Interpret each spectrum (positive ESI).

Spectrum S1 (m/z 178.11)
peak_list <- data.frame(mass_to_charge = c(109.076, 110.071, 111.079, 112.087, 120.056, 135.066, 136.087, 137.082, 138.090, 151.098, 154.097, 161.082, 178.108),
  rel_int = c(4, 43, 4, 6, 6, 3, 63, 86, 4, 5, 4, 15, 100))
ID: Fragments with one fitting formula: 161.082 C8H9N4+, 151.098 C7H11N4+, 137.082 C6H9N4+, 136.087 C7H10N3+. Observed at 10.7 min.

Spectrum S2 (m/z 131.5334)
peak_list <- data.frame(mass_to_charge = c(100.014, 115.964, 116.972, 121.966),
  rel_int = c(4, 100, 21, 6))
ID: Reads as inorganic or metal-containing ion. Confidence 0.80. Observed at 10.7 min.

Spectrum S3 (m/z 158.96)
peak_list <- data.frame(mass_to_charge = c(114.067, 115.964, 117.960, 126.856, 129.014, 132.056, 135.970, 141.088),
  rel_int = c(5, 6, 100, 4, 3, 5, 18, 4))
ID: Reads as inorganic or metal-containing ion. Confidence 0.80. Observed at 10.9 min.

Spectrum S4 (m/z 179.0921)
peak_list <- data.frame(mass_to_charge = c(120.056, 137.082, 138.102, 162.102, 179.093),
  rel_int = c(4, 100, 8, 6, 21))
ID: Fragments with one fitting formula: 137.082 C6H9N4+. Observed at 10.7 min.

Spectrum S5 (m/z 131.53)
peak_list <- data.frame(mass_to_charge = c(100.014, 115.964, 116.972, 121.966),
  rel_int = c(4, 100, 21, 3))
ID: Reads as inorganic or metal-containing ion. Confidence 0.80. Observed at 10.8 min.

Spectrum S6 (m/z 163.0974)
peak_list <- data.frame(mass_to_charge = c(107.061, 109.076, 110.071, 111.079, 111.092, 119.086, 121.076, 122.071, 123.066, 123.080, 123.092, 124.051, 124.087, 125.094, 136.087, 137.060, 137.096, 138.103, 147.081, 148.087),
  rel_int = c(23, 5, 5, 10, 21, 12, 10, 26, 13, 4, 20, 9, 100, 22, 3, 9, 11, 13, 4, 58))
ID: Fragments with one fitting formula: 148.087 C8H10N3+, 123.066 C5H7N4+, 122.071 C6H8N3+, 121.076 C7H9N2+, 119.086 C9H11+, 111.092 C6H11N2+, 109.076 C6H9N2+, 107.061 C6H7N2+. Observed at 10.7 min.

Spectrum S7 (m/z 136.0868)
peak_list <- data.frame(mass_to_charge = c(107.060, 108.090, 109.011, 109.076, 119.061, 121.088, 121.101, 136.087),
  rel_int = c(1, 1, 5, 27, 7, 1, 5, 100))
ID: Fragments with one fitting formula: 119.061 C7H7N2+, 109.076 C6H9N2+. Observed at 10.7 min.

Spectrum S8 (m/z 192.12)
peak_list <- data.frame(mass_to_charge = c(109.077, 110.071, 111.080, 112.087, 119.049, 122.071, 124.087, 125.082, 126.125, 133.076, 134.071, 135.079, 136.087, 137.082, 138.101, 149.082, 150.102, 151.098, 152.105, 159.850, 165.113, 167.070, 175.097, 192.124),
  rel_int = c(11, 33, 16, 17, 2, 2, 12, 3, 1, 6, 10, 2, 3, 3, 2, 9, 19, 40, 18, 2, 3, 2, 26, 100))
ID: Fragments with one fitting formula: 125.082 C5H9N4+, 112.087 C5H10N3+. Observed at 10.8 min.

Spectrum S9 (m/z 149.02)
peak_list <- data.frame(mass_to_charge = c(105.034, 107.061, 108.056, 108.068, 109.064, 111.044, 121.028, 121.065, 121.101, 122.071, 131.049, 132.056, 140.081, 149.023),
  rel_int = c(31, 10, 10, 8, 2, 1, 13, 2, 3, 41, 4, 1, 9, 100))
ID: No annotation. Observed at 10.8 min.

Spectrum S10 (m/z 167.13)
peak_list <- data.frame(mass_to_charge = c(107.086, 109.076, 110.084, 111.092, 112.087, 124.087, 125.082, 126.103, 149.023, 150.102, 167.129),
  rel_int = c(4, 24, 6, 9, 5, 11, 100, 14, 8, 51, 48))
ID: Fragments with one fitting formula: 150.102 C8H12N3+, 126.103 C6H12N3+, 125.082 C5H9N4+, 124.087 C6H10N3+, 111.092 C6H11N2+, 109.076 C6H9N2+. Observed at 10.8 min.

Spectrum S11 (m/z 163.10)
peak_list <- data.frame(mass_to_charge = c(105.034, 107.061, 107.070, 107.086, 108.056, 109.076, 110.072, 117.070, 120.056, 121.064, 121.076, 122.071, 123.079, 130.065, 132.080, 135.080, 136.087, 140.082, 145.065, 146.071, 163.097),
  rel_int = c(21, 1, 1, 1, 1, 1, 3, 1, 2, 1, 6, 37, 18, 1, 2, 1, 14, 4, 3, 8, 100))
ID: No confident match or formula. Observed at 10.8 min.

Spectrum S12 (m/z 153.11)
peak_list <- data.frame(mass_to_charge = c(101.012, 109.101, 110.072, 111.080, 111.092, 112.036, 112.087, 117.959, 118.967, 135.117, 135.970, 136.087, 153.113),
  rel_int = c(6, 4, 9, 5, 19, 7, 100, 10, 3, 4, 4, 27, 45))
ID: Not annotated. Observed at 11.0 min.

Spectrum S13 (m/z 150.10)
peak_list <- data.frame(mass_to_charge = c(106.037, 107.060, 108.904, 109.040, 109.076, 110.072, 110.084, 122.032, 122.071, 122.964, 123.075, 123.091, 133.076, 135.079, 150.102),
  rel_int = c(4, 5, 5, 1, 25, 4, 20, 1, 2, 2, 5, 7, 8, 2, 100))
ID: Unknown. Observed at 10.9 min.

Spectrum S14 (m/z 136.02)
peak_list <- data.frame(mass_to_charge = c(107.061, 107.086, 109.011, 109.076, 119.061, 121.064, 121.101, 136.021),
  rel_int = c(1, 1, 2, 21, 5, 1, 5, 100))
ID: No confident match or formula. Observed at 10.8 min.

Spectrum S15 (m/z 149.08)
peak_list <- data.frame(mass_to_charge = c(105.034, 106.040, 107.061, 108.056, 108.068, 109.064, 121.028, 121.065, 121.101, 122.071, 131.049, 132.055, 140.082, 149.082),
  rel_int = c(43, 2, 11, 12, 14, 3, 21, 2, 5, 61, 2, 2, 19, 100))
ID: No confident match or formula. Observed at 10.8 min.

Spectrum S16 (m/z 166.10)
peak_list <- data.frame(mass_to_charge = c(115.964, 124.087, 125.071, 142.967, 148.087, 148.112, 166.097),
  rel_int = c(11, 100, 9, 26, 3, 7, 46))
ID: Not annotated. Observed at 10.9 min.

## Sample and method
The study covers: Homo sapiens, Felis catus
Instrument: qExactive
Sample metadata: method: C18 reversed phase, positive mode, QExactive, data-dependent MS/MS; extract: 70% methanol swab extract
Project: Fermentation Festival Samples GNPS
Accession: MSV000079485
